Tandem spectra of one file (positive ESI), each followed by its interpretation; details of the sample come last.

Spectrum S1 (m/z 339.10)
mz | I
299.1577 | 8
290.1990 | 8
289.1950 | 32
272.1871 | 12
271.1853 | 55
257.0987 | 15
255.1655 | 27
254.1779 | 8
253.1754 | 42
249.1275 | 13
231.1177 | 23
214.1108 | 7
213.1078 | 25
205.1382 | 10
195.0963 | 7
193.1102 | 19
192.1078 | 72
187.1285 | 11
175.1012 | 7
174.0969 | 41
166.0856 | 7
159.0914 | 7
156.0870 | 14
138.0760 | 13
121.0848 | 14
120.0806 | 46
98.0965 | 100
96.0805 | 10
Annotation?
Low-mass fragments fit 120.0806 C8H10N+, 98.0965 C6H12N+, 96.0805 C6H10N+. Retention time: 340 s. Energy setting: 15.

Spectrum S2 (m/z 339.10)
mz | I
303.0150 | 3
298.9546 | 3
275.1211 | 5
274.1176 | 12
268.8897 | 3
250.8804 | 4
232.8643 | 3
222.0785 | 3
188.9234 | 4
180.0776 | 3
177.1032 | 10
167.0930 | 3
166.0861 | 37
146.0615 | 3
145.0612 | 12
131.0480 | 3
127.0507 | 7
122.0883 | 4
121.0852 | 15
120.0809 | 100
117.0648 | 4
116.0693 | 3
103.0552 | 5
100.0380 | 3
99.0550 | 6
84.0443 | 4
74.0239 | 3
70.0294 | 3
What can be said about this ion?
Low-mass fragments fit 120.0809 C8H10N+, 99.0550 C4H7N2O+. Retention time: 346 s. Energy setting: 15.

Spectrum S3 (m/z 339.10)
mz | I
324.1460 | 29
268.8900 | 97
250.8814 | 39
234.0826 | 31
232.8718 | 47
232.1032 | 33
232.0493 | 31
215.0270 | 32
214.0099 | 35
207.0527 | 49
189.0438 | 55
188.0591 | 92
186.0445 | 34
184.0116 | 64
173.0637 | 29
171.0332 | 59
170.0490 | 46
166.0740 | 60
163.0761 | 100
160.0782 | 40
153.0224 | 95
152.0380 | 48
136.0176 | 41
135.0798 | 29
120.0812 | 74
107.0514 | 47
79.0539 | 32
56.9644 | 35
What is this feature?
Low-mass fragments fit 120.0812 C8H10N+, 79.0539 C6H7+. Retention time: 328 s. Energy setting: 15.

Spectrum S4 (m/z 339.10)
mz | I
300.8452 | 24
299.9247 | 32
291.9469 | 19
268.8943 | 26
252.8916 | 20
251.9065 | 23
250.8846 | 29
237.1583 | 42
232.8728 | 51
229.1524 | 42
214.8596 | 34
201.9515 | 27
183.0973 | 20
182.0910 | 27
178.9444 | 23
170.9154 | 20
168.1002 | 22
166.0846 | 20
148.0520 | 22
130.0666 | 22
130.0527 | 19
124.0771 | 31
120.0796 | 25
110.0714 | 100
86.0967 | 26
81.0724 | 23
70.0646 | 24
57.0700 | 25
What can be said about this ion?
Low-mass fragments fit 86.0967 C5H12N+, 70.0646 C4H8N+, 57.0700 C4H9+. Retention time: 355 s. Energy setting: 15.

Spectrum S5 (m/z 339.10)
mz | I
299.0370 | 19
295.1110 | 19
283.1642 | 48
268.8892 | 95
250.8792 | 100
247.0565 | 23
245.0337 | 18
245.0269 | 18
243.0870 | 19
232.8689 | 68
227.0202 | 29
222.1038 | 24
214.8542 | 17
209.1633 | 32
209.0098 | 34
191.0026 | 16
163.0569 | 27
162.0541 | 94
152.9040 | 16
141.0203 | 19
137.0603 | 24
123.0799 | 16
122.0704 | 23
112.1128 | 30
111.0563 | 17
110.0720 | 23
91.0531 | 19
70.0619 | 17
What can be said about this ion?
Low-mass fragments fit 137.0603 C8H9O2+, 122.0704 C6H8N3+. Retention time: 367 s. Energy setting: 15.

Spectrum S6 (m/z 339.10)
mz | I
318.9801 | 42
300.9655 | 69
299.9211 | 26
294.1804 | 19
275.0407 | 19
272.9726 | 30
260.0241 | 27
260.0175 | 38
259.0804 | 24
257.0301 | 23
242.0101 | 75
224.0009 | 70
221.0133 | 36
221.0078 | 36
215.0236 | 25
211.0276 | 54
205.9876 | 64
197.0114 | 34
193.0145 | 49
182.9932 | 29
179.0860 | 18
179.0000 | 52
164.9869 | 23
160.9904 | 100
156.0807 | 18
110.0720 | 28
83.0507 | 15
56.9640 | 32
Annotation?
Low-mass fragments fit 156.0807 C11H10N+. Retention time: 334 s. Energy setting: 15.

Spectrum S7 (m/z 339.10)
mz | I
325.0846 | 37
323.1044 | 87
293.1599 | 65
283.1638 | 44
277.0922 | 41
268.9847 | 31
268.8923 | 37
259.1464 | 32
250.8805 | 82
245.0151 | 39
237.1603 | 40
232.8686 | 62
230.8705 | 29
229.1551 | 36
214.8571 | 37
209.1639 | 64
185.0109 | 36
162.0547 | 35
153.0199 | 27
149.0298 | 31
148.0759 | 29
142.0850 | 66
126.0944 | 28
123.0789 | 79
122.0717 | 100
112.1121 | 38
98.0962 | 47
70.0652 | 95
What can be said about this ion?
Low-mass fragments fit 112.1121 C7H14N+, 98.0962 C6H12N+, 70.0652 C4H8N+. Retention time: 363 s. Energy setting: 15.

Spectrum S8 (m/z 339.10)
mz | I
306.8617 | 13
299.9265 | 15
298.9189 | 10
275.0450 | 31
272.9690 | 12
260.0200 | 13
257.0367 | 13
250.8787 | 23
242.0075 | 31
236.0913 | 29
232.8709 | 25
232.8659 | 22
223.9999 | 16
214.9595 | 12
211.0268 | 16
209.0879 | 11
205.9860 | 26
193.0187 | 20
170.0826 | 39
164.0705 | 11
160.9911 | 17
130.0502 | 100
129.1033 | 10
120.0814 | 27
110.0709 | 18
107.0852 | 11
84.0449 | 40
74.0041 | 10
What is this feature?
Low-mass fragments fit 130.0502 C5H8NO3+, 120.0814 C8H10N+, 107.0852 C8H11+, 84.0449 C4H6NO+. Retention time: 338 s. Energy setting: 15.

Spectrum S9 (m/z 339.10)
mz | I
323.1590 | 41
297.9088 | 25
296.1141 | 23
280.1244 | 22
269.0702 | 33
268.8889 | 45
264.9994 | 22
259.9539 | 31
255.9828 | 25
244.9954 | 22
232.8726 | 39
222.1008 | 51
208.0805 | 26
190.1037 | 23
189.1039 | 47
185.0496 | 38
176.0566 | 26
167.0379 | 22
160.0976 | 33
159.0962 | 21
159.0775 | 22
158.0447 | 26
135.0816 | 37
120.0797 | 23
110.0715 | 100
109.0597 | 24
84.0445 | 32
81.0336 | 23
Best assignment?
Low-mass fragments fit 120.0797 C8H10N+, 84.0445 C4H6NO+, 81.0336 C5H5O+. Retention time: 323 s. Energy setting: 15.

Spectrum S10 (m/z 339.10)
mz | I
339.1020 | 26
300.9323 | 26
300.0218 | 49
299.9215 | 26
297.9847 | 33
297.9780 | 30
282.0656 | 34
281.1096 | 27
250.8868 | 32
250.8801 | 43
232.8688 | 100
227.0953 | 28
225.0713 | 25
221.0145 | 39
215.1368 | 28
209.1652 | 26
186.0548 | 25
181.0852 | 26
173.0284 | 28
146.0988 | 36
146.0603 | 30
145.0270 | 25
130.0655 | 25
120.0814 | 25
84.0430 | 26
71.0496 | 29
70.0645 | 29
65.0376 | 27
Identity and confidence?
Low-mass fragments fit 130.0655 C9H8N+, 120.0814 C8H10N+, 71.0496 C4H7O+, 70.0645 C4H8N+, 65.0376 C5H5+. Retention time: 359 s. Energy setting: 15.

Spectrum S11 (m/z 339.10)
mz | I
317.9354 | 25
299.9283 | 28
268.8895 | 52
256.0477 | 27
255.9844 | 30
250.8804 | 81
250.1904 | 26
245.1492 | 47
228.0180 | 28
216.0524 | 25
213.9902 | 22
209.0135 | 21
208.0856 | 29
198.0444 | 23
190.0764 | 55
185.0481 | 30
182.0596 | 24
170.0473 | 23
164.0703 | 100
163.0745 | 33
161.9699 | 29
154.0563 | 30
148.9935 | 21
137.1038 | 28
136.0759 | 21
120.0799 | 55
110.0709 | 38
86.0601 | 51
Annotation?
Low-mass fragments fit 136.0759 C8H10NO+, 120.0799 C8H10N+, 86.0601 C4H8NO+. Retention time: 330 s. Energy setting: 15.

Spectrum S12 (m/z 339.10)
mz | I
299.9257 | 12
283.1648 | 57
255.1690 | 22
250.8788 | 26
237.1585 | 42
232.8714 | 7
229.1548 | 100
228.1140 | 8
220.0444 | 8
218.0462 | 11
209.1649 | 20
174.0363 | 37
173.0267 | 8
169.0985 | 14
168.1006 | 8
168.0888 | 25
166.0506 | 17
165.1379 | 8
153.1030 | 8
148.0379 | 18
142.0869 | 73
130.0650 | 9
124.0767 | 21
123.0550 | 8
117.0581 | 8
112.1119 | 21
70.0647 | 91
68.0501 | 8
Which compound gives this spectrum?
Low-mass fragments fit 165.1379 C10H17N2+, 130.0650 C9H8N+, 112.1119 C7H14N+, 70.0647 C4H8N+, 68.0501 C4H6N+. Retention time: 351 s. Energy setting: 15.

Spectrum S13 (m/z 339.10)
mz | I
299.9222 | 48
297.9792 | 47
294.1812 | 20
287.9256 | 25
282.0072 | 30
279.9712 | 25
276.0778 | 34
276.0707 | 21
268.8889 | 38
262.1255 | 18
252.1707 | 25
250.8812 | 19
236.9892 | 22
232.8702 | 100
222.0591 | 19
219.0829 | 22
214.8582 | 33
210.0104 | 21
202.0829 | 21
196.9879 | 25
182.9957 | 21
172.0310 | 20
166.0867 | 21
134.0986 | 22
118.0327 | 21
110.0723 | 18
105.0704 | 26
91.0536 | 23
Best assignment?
Low-mass fragments fit 166.0867 C9H12NO2+, 105.0704 C8H9+, 91.0536 C7H7+. Retention time: 357 s. Energy setting: 15.

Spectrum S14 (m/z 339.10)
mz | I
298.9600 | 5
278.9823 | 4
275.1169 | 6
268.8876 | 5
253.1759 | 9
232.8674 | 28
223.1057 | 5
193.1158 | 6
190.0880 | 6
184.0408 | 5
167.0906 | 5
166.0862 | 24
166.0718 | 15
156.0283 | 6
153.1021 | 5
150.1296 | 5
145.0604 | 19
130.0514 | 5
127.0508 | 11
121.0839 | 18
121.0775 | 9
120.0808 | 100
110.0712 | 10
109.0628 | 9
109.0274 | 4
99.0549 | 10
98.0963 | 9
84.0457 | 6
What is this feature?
Low-mass fragments fit 120.0808 C8H10N+, 99.0549 C4H7N2O+, 98.0963 C6H12N+. Retention time: 344 s. Energy setting: 15.

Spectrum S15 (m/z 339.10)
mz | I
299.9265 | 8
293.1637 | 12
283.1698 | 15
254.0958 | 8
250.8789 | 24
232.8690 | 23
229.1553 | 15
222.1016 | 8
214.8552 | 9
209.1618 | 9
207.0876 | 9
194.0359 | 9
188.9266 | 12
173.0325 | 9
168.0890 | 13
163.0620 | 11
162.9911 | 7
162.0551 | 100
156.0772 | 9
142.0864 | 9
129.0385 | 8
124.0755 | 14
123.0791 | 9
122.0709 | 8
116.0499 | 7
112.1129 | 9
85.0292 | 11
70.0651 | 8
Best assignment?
Low-mass fragments fit 142.0864 C7H12NO2+, 116.0499 C8H6N+, 85.0292 C4H5O2+, 70.0651 C4H8N+. Retention time: 365 s. Energy setting: 15.

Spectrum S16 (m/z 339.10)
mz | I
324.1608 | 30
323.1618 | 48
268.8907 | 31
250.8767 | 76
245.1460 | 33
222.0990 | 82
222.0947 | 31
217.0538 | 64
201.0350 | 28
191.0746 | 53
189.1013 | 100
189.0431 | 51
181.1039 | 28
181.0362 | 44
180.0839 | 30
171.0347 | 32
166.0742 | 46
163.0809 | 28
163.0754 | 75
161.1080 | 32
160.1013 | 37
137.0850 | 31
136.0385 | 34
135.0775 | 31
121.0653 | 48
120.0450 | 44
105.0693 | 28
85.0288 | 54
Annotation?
Low-mass fragments fit 121.0653 C8H9O+, 105.0693 C8H9+, 85.0288 C4H5O2+. Retention time: 326 s. Energy setting: 15.

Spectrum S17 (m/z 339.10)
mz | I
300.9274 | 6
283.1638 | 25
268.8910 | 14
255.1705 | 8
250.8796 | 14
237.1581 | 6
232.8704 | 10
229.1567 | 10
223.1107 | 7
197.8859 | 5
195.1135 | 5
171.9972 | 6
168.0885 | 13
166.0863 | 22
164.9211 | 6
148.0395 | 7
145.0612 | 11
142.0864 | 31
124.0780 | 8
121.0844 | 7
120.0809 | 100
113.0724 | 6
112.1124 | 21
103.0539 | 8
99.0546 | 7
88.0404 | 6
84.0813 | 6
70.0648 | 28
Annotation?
Low-mass fragments fit 142.0864 C7H12NO2+, 120.0809 C8H10N+, 112.1124 C7H14N+, 103.0539 C8H7+, 99.0546 C4H7N2O+, 84.0813 C5H10N+, 70.0648 C4H8N+. Retention time: 349 s. Energy setting: 15.

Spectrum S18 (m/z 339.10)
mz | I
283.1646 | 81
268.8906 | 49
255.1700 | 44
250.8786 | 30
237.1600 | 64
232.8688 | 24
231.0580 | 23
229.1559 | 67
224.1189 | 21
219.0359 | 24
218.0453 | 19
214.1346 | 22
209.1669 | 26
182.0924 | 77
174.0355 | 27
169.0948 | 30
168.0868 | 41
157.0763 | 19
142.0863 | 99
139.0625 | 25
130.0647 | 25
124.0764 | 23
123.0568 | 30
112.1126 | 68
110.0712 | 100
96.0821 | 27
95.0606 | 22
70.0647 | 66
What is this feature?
Low-mass fragments fit 142.0863 C7H12NO2+, 130.0647 C9H8N+, 112.1126 C7H14N+, 95.0606 C5H7N2+, 70.0647 C4H8N+. Retention time: 353 s. Energy setting: 15.

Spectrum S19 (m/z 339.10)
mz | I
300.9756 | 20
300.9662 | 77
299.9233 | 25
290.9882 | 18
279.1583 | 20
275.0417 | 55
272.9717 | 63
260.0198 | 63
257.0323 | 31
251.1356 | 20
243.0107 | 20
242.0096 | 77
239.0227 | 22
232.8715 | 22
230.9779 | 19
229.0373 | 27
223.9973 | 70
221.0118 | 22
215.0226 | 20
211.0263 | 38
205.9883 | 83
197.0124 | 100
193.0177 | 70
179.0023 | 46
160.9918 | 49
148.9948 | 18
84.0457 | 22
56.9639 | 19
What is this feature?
Not annotated. Retention time: 336 s. Energy setting: 15.

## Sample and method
MS platform: Waters SYNAPT G2-S
